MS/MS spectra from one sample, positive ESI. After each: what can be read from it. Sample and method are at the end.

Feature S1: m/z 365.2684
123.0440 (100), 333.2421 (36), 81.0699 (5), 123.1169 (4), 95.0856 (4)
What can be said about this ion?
The ion is C22H37O4+. A better scan would help confirm this. (p = 0.94). Retention time: 7.2 min.
Fragment ions: 333.2421 C21H33O3+; 123.1169 C9H15+; 123.0440 C7H7O2+; 95.0856 C7H11+; 81.0699 C6H9+

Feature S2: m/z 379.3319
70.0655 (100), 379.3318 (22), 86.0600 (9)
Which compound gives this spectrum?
Best ion formula, uncertain: C23H43N2O2+. Another ion of the same compound would help confirm this. (p = 0.55). Retention time: 7.1 min.
Fragment ions: 379.3318 C23H43N2O2+ (precursor); 86.0600 C4H8NO+; 70.0655 C4H8N+

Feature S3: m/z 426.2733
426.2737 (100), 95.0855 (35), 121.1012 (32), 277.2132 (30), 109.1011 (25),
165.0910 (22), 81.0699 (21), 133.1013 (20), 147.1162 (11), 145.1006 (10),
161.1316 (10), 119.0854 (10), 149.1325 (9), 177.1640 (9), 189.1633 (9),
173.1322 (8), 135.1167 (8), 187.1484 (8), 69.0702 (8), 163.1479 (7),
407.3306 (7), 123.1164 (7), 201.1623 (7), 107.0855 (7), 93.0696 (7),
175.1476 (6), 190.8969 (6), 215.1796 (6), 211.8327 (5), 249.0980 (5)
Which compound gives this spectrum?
Low-mass fragments fit 173.1322 C13H17+, 163.1479 C12H19+, 149.1325 C11H17+, 147.1162 C11H15+, 145.1006 C11H13+, 135.1167 C10H15+, 133.1013 C10H13+, 123.1164 C9H15+, 121.1012 C9H13+, 119.0854 C9H11+, 109.1011 C8H13+, 107.0855 C8H11+, 95.0855 C7H11+, 93.0696 C7H9+, 81.0699 C6H9+, 69.0702 C5H9+. Retention time: 7.4 min.

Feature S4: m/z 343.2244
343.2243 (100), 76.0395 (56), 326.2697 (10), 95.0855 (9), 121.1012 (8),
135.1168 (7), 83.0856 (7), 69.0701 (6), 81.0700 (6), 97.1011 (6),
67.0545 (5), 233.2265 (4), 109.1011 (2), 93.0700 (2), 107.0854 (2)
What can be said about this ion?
The ion is C20H32NaO3+. Another ion of the same compound would help confirm this. Retention time: 6.8 min.

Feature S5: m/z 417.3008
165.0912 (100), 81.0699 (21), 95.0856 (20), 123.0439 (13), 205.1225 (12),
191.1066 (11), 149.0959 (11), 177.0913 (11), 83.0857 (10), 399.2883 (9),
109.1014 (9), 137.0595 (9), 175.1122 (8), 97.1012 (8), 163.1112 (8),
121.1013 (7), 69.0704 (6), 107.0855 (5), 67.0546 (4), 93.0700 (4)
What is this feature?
C26H41O4+; most likely C26H40O4 as [M+H]+. No structure assigned. (p = 0.73). Retention time: 7.0 min.
Fragment ions: 399.2883 C26H39O3+; 205.1225 C13H17O2+; 191.1066 C12H15O2+; 177.0913 C11H13O2+; 175.1122 C12H15O+; 165.0912 C10H13O2+; 163.1112 C11H15O+; 149.0959 C10H13O+; 137.0595 C8H9O2+; 123.0439 C7H7O2+; 121.1013 C9H13+; 109.1014 C8H13+; 107.0855 C8H11+; 97.1012 C7H13+; 95.0856 C7H11+; 93.0700 C7H9+; 83.0857 C6H11+; 81.0699 C6H9+; 69.0704 C5H9+; 67.0546 C5H7+

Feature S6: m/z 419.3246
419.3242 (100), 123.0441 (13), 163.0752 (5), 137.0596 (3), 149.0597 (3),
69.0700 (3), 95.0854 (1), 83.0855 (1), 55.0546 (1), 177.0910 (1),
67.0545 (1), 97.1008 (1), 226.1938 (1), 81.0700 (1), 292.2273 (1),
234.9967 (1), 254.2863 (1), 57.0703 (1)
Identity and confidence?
Best ion formula, uncertain: C23H44N2NaO3+. Another ion of the same compound would help confirm this. (p = 0.85). Retention time: 7.1 min.
Fragment ions: 419.3242 C23H44N2NaO3+ (precursor); 292.2273 C18H30NO2+; 177.0910 C11H13O2+; 163.0752 C10H11O2+; 149.0597 C9H9O2+; 137.0596 C8H9O2+; 123.0441 C7H7O2+; 97.1008 C7H13+; 95.0854 C7H11+; 83.0855 C6H11+; 81.0700 C6H9+; 69.0700 C5H9+; 67.0545 C5H7+; 57.0703 C4H9+; 55.0546 C4H7+

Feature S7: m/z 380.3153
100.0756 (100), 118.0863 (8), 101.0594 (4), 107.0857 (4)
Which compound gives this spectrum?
Tentatively the lipid FA 18:2 amide of valine (C23H41NO3, [M+H]+). (p = 0.53). Retention time: 7.2 min.
Fragment ions: 118.0863 C5H12NO2+; 107.0857 C8H11+; 101.0594 C5H9O2+; 100.0756 C5H10NO+

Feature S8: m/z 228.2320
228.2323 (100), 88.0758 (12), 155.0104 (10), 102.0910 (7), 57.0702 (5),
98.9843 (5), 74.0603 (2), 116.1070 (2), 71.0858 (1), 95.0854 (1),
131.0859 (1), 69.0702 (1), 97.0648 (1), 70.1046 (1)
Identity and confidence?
Likely Tetradecanamide, CCCCCCCCCCCCCC(N)=O or a close isomer (C14H29NO, [M+H]+). Class: Fatty Acyls. (p = 0.84). Retention time: 6.8 min.
Chance of each structure for C14H29NO [M+H]+: Tetradecanamide, CCCCCCCCCCCCCC(N)=O 84%; not listed 16%
Fragment ions: 228.2323 C14H30NO+ (precursor); 116.1070 C6H14NO+; 102.0910 C5H12NO+; 97.0648 C6H9O+; 95.0854 C7H11+; 88.0758 C4H10NO+; 74.0603 C3H8NO+; 71.0858 C5H11+; 69.0702 C5H9+; 57.0702 C4H9+

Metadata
Sample origin: Homo sapiens
Mass spectrometer: Q Exactive
Preparation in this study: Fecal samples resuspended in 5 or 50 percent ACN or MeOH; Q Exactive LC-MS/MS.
Extract: 50% methanol
Material: feces
Data set: Fecal characterization test dataset
Repository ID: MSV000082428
